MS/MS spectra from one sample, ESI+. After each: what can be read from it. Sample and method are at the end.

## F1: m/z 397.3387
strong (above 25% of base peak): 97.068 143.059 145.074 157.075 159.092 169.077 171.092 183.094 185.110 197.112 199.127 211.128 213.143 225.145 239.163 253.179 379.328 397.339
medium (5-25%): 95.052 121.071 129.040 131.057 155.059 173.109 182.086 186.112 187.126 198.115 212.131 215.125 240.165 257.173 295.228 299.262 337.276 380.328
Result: Neutral losses: H2O to 379.328. By mass alone: 171.092 C11H11N2+. No formula scored well. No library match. tR 8.5 min.

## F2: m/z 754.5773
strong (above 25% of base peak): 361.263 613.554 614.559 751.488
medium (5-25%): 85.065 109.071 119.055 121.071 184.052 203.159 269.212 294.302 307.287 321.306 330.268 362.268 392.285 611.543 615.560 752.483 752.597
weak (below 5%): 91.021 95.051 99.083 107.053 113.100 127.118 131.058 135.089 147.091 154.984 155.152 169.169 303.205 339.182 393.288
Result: Tentative composition C43H81NO7P+. tR 8.6 min.

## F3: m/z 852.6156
strong (above 25% of base peak): 184.051 667.604 [C45H79O3+] 668.610 [C41H83NO3P+]
medium (5-25%): 85.066 [C5H9O+] 113.100 127.118 154.985 327.314 428.310 429.311 [C24H46O4P+] 665.587 [C45H77O3+] 666.591 669.612 849.717 850.605 850.657 850.724
weak (below 5%): 97.068 99.083 128.114 141.137 155.154 185.054 197.206 253.274 309.301 355.172 848.706 849.575
Result: Tentative composition C48H87NO9P+. (p = 0.52). tR 8.6 min.

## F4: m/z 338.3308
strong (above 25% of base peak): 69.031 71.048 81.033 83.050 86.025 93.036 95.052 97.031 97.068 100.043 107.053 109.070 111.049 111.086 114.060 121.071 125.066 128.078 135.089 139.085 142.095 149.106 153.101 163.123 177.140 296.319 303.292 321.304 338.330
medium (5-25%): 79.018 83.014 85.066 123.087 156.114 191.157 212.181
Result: Neutral losses: NH3 to 321.304, H2O + NH3 to 303.292, C2H2O to 296.319. No formula scored well. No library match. tR 8.7 min.

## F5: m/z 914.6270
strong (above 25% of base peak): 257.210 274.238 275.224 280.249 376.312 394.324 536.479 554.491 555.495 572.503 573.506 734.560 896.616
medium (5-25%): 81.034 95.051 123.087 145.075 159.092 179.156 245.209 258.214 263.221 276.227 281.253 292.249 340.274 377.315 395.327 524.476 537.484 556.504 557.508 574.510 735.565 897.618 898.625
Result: Neutral losses: H2O to 896.616, C6H12O6 to 734.560. By mass alone: 81.034 C5H5O+. No formula scored well. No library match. tR 8.7 min.

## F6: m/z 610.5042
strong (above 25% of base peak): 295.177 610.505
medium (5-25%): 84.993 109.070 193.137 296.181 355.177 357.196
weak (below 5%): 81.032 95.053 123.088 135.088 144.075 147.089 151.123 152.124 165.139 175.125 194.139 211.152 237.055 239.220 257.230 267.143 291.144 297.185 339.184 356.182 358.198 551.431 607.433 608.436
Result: By mass alone: 165.139 C10H17N2+, 151.123 C9H15N2+. No formula scored well. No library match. tR 8.9 min.

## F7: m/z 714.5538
strong (above 25% of base peak): 184.051 262.237 [C14H32NO3+]
medium (5-25%): 250.236 263.240 272.243 280.249 504.474 516.475 517.478 518.491 534.484 535.490
weak (below 5%): 233.208 245.209 357.193 696.544 697.546
Result: Probably HexCer 34:2;O3, C40H75NO9, as [M+H]+. (p = 0.76). tR 9.0 min.

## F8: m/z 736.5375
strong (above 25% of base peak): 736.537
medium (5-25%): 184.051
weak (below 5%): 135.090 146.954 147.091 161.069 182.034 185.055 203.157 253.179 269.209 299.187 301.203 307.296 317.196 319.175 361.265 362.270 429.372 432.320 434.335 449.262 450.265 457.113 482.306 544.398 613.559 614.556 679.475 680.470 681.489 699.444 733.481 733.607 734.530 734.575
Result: Tentative composition C40H75NNaO9+. Another ion of the same compound would help confirm this. tR 9.0 min.

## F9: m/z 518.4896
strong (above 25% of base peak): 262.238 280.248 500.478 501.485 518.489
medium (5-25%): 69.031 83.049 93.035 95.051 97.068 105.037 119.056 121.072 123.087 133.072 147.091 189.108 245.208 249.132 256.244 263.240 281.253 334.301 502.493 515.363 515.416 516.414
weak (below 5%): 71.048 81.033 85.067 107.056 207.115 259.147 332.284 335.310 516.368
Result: Neutral losses: H2O to 500.478. By mass alone: 83.049 C5H7O+. No formula scored well. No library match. tR 9.1 min.

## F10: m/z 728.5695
strong (above 25% of base peak): 276.254 [C15H34NO3+] 530.490
medium (5-25%): 259.225 272.244 277.257 294.266 368.306 [C26H40O+•] 531.495 532.505 548.502 [C35H66NO3+] 549.505 710.559 [C41H76NO8+ (loss of H2O)]
weak (below 5%): 184.051 247.225 260.229 273.247 310.261 338.293 350.296 369.309 518.488 711.560
Result: Probably HexCer 35:2;O3, C41H77NO9, as [M+H]+. This scan alone may not settle the call. (p = 0.74). tR 9.2 min.

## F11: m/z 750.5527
strong (above 25% of base peak): 750.553 [C41H77NNaO9+ precursor]
medium (5-25%): 184.051 [C12H8O2+•]
weak (below 5%): 185.053 361.264 469.120 496.326 [C27H46NO7+] 613.552 [C39H74NaO3+] 747.494 748.617
Result: A weak lead: HexCer 35:2;O3, C41H77NO9, [M+Na]+. Another ion of the same compound would help confirm this. (p = 0.69). tR 9.2 min.

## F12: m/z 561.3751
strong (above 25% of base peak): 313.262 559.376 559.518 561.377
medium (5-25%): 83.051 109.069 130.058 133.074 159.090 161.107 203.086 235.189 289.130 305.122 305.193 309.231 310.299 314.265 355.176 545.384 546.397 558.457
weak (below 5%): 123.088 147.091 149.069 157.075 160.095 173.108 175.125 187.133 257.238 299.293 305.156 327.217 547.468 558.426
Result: By mass alone: 161.107 C10H13N2+. No formula scored well. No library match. tR 9.2 min.

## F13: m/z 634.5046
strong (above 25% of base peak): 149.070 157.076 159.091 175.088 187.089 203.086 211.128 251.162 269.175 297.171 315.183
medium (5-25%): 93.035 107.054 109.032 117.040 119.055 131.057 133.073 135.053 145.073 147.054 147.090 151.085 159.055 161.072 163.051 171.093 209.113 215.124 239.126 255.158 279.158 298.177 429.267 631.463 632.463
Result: By mass alone: 157.076 C10H9N2+. No formula scored well. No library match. tR 9.3 min.

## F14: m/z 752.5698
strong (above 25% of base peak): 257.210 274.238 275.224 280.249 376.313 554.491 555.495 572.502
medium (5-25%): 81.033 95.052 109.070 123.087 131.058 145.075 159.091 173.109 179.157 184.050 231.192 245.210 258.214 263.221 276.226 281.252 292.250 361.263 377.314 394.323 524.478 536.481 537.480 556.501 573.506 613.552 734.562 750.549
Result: Tentative composition C43H78NO9+. Another ion of the same compound would help confirm this. tR 9.3 min.

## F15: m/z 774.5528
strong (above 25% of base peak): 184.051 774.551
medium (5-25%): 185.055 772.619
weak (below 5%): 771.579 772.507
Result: Tentative composition C43H77NNaO9+. This scan alone may not settle the call. tR 9.4 min.

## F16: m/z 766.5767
strong (above 25% of base peak): 146.956 184.051 [C12H8O2+•] 321.303 361.265 707.500 [C41H72O7P+ (loss of C3H9N)] 708.504 766.576 [C44H81NO7P+ precursor]
medium (5-25%): 85.065 [C5H9O+] 86.061 185.054 322.304 359.210 362.265 406.302 561.521 562.524 583.505 625.512 709.511 763.496 764.576
weak (below 5%): 71.047 95.053 99.084 129.027 201.143 203.162 213.912 330.263 [C18H36NO4+] 339.184 346.153 357.195 584.508 597.447 599.466 763.545
Result: Tentative composition C44H81NO7P+. This spectrum alone may not be enough to confirm it. (p = 0.51). tR 9.4 min.

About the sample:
Source: Sarcophyton glaucum
Instrument: maXis
Study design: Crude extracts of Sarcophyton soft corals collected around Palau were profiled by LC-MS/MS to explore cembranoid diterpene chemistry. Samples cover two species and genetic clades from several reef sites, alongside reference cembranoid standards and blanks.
This injection: material: soft coral crude extract; method: C18 reverse phase, ESI positive, maXis; latitude and longitude as deposited: 7.18 N, 134.36 E; setting: Wonder Channel; strain: S. glaucum clade F; extract: dichloromethane-methanol (1:1)
Project: Sarcophyton coral samples from Palau
Accession: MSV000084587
